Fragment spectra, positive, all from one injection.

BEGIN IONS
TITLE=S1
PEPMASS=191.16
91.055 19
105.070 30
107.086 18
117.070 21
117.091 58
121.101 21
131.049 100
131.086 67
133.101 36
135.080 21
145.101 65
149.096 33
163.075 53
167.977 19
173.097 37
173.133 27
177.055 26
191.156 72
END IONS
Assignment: Not annotated. RT = 405 s

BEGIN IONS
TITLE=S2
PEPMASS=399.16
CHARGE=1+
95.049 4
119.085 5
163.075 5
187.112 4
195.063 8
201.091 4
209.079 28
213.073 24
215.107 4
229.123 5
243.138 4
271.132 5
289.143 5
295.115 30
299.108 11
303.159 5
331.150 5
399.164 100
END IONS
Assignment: Small ions: 119.085 C9H11+, 95.049 C6H7O+. RT = 454 s

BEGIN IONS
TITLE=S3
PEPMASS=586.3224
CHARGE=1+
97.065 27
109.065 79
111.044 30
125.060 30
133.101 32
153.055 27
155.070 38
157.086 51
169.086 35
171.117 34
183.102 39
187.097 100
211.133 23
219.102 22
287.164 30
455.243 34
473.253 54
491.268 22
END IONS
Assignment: Small ions: 171.117 C13H15+, 157.086 C8H13O3+, 155.070 C8H11O3+, 153.055 C8H9O3+, 133.101 C10H13+, 125.060 C7H9O2+, 111.044 C6H7O2+, 109.065 C7H9O+, 97.065 C6H9O+. RT = 462 s

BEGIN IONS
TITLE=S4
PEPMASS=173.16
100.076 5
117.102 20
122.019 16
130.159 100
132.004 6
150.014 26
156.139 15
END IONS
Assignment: Unknown. RT = 435 s

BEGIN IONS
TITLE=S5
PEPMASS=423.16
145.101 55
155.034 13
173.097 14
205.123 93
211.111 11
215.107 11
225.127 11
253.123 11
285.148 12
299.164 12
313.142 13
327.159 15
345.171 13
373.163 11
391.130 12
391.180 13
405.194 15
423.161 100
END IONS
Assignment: Small ions: 155.034 C7H7O4+, 145.101 C11H13+. RT = 430 s

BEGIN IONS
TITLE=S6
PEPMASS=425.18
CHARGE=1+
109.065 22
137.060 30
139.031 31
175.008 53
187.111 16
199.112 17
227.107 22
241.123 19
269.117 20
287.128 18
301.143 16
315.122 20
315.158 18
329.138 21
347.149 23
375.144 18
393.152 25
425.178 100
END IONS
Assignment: Small ions: 109.065 C7H9O+. RT = 413 s

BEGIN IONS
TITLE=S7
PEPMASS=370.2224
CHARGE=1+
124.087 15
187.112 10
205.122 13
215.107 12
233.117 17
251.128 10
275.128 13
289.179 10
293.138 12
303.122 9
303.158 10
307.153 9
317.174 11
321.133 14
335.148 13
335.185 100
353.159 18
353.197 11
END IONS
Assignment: Small ions: 124.087 C6H10N3+. RT = 450 s

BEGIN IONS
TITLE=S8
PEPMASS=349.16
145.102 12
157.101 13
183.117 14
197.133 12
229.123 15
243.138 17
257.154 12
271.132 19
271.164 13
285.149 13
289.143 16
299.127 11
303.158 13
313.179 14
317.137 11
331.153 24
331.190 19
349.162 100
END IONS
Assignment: Probably not a sample metabolite as such: calcium adduct ion, CaC14H31NO4S+. Confidence 0.60. RT = 455 s

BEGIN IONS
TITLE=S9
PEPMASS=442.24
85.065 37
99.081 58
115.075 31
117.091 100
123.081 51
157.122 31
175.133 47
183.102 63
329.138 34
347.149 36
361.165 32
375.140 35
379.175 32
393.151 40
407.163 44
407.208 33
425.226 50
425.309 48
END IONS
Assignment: Small ions: 157.122 C9H17O2+, 123.081 C8H11O+, 117.091 C6H13O2+, 115.075 C6H11O2+, 99.081 C6H11O+, 85.065 C5H9O+. RT = 431 s

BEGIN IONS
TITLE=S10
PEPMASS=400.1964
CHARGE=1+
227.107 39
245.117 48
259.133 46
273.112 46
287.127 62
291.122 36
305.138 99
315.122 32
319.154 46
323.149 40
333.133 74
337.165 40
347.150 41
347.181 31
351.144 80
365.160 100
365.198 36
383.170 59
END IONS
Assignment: No confident match or formula. RT = 419 s

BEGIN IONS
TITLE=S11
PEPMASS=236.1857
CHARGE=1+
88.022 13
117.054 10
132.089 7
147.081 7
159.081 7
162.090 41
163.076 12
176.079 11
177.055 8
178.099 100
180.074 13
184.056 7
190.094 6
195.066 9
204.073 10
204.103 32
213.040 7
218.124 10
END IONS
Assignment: No annotation. RT = 416 s

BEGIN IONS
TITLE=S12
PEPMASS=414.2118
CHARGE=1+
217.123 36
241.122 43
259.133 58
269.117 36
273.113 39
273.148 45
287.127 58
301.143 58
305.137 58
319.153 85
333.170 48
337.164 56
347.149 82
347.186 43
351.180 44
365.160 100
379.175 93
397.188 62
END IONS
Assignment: Unknown. RT = 464 s

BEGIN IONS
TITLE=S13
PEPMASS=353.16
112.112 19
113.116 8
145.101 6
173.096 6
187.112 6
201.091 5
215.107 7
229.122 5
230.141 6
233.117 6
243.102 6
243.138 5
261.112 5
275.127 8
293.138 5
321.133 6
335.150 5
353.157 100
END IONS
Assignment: Small ions: 145.101 C11H13+, 112.112 C7H14N+. RT = 445 s

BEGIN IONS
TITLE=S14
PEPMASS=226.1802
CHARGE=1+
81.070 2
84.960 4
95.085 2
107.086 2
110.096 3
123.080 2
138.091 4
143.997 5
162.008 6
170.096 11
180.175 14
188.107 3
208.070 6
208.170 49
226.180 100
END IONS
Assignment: Small ions: 138.091 C8H12NO+, 110.096 C7H12N+, 95.085 C7H11+. RT = 451 s

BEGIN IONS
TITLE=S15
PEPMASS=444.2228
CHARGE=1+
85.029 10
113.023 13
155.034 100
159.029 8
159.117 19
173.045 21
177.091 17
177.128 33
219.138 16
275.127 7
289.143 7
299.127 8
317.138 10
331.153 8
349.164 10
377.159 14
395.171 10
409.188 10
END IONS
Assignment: Small ions: 159.117 C12H15+, 113.023 C5H5O3+, 85.029 C4H5O2+. RT = 458 s

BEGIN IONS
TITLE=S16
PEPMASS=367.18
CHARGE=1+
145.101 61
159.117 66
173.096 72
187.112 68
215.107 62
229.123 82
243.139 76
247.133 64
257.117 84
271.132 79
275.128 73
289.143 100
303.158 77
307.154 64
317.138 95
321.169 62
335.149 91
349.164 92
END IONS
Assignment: Probably not a sample metabolite as such: calcium adduct ion, CaC18H31O5+. Confidence 0.50. RT = 428 s

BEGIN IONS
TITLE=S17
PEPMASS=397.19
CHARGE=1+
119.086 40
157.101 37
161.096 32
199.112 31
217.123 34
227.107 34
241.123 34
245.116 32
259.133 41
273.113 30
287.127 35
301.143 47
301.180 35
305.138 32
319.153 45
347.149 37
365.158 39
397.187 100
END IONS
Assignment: Probably not a sample metabolite as such: calcium adduct ion, CaC16H36NO5Cl+. Confidence 0.63. RT = 458 s

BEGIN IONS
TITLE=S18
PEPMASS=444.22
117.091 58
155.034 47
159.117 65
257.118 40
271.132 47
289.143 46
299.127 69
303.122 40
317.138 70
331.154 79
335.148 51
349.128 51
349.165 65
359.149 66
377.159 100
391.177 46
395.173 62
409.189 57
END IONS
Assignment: Probably not a sample metabolite as such: calcium adduct ion, CaC15H38N3O9+. Confidence 0.54. RT = 424 s

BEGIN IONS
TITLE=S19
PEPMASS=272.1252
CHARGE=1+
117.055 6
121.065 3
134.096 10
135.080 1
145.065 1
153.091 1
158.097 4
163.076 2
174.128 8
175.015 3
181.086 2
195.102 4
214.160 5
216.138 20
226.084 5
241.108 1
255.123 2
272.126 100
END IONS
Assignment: Small ions: 174.128 C12H16N+, 158.097 C11H12N+, 134.096 C9H12N+, 121.065 C8H9O+, 117.055 C5H9O3+. RT = 466 s

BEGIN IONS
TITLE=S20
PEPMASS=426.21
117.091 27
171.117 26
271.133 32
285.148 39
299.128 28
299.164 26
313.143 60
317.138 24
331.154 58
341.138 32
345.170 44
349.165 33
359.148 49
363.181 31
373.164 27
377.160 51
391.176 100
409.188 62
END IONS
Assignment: Small ions: 171.117 C13H15+, 117.091 C6H13O2+. RT = 421 s

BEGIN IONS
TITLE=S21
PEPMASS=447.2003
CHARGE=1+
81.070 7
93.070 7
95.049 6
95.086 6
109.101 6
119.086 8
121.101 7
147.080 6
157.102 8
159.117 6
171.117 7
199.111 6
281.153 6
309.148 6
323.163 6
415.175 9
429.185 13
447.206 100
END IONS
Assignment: Small ions: 171.117 C13H15+, 159.117 C12H15+, 157.102 C12H13+, 121.101 C9H13+, 119.086 C9H11+, 109.101 C8H13+, 95.086 C7H11+, 95.049 C6H7O+, 93.070 C7H9+, 81.070 C6H9+. RT = 457 s

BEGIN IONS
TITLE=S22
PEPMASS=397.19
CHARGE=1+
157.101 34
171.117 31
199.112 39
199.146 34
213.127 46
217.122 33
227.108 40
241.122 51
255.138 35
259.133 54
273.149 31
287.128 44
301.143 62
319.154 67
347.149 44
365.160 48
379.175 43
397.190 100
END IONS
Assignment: Probably not a sample metabolite as such: calcium adduct ion, CaC16H36NO5Cl+. Confidence 0.63. RT = 423 s

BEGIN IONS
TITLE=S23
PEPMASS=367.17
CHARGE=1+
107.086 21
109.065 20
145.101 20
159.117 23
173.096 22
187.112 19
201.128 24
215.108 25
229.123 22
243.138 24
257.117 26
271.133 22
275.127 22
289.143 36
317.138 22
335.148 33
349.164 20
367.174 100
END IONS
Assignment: Probably not a sample metabolite as such: calcium adduct ion, CaC14H33NO5S+. Confidence 0.51. RT = 456 s

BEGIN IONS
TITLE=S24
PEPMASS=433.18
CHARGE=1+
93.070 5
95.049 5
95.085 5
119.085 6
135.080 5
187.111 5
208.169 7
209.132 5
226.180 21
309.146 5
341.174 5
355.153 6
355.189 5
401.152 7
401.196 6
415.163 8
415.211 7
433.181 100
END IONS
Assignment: Small ions: 119.085 C9H11+, 95.085 C7H11+, 93.070 C7H9+. RT = 455 s

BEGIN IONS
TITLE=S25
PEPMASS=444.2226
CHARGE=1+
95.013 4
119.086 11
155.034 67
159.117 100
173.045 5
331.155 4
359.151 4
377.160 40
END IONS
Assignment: Small ions: 159.117 C12H15+, 119.086 C9H11+. RT = 398 s

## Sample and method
Source given for the study: environmental samples
Mass spectrometer: Q Exactive
Study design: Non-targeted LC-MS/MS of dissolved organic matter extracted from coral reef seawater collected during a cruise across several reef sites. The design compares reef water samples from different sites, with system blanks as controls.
Run details: extract: PPL solid phase extraction; material: coral reef seawater dissolved organic matter; setting: coral reef
Dataset: Coral Reef DOM - HRAMP
Accession: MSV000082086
